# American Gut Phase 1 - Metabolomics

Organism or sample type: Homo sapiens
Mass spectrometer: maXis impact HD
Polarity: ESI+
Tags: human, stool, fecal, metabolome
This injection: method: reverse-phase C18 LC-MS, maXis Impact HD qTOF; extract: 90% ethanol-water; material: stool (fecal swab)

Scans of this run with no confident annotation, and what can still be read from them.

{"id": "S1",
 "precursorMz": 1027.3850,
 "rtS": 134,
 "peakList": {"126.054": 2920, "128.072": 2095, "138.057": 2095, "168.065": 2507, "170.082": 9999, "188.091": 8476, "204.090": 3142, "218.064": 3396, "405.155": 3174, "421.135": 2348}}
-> Ion formula probably C39H67N2O29+. (p = 0.65).
Ranked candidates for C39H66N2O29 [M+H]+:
CC(=O)NC1C(OC2C(CO)OC(O)C(NC(C)=O)C2OC2OC(C)C(O)C(O)C2O)OC(CO)C(OC2OC(COC3OC(CO)C(O)C(O)C3O)C(O)C(O)C2OC2OCC(O)C(O)C2O)C1O: 31%
CC(=O)NC1C(O)OC(CO)C(OC2OC(CO)C(OC3OC(COC4OC(CO)C(O)C(O)C4O)C(O)C(OC4OC(C)C(O)C(O)C4O)C3OC3OCC(O)C(O)C3O)C(O)C2NC(C)=O)C1O: 6%
CC(=O)NC1C(OC2C(CO)OC(O)C(NC(C)=O)C2OC2OC(C)C(O)C(O)C2O)OC(CO)C(OC2OC(CO)C(O)C(OC3OC(CO)C(O)C(O)C3O)C2OC2OCC(O)C(O)C2O)C1O: 6%
CC(=O)NC1C(OC2C(CO)OC(O)C(NC(C)=O)C2OC2OC(C)C(O)C(O)C2O)OC(CO)C(OC2OC(COC3OC(CO)C(O)C(O)C3O)C(O)C(O)C2OC2OC(CO)C(O)C2O)C1O: 6%
CC(=O)NC1C(O)OC(CO)C(OC2OC(CO)C(OC3OC(COC4OC(CO)C(O)C(O)C4O)C(O)C(OC4OC(C)C(O)C(O)C4O)C3OC3OC(CO)C(O)C3O)C(O)C2NC(C)=O)C1O: 5%
none of these: 46%
Fragment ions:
126.054 = C6H8NO2+
168.065 = C8H10NO3+
170.082 = C8H12NO3+
188.091 = C8H14NO4+
204.090 = C11H12N2O2+•
405.155 = C21H25O8+

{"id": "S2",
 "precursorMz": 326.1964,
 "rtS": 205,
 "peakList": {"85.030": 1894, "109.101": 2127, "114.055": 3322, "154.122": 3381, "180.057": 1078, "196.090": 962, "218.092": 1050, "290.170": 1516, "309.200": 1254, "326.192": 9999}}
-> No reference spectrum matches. Candidate ion formulas, none certain: C17H28NO5+ 0.59. Under C17H28NO5+: fragment formulas: 154.122 C9H16NO+, 114.055 C5H8NO2+, 109.101 C8H13+.

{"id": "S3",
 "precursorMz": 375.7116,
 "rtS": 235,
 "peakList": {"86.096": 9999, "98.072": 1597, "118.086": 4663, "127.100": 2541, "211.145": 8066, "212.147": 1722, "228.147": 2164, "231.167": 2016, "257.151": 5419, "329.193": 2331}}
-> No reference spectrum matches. Formula: undetermined. Fragments with one fitting formula: 118.086 C5H12NO2+, 86.096 C5H12N+. Possible markers: 86.096 (leucine or isoleucine immonium).

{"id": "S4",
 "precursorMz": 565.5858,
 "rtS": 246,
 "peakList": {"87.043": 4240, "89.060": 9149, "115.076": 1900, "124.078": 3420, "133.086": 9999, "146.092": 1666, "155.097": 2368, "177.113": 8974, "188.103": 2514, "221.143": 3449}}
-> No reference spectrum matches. Formula: undetermined. Fragments with one fitting formula: 89.060 C4H9O2+, 87.043 C4H7O2+. Possible markers: 89.060 (polyethylene glycol unit).

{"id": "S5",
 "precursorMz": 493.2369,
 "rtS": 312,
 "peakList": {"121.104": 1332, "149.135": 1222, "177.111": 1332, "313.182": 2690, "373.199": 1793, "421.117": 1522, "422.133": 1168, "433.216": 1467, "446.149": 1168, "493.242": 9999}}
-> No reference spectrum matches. Formula: undetermined. Precursor loses C2H4O2 to 433.216.

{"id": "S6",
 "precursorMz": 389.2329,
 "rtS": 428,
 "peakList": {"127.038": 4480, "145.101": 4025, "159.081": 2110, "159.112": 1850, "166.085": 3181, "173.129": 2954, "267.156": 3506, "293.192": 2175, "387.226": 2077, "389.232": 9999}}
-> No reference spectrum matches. Formula: undetermined. Fragments with one fitting formula: 145.101 C11H13+.

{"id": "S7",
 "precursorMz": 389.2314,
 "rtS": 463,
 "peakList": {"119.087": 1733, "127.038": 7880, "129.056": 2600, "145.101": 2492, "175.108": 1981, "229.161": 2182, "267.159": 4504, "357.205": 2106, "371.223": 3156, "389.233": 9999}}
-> Ion formula probably C23H33O5+. (p = 0.61).
Fragment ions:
127.038 = C6H7O3+
145.101 = C11H13+
267.159 = C15H23O4+
357.205 = C22H29O4+ (CH4O lost)
371.223 = C23H31O4+ (H2O lost)
389.233 = precursor

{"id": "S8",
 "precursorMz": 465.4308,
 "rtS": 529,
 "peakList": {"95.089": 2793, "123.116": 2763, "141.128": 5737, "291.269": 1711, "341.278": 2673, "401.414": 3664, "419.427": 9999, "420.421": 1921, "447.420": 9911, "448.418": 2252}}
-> Ion formula probably C30H57O3+. (p = 0.84).
Fragment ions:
123.116 = C9H15+
141.128 = C9H17O+
291.269 = C20H35O+
401.414 = C29H53+ (CH2O2 + H2O lost)
419.427 = C29H55O+ (CH2O2 lost)
447.420 = C30H55O2+ (H2O lost)

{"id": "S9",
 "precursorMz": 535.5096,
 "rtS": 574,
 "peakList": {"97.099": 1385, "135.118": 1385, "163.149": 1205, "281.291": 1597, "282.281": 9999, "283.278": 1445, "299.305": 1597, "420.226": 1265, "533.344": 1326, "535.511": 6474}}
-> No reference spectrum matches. Formula: undetermined. Fragments with one fitting formula: 163.149 C12H19+.
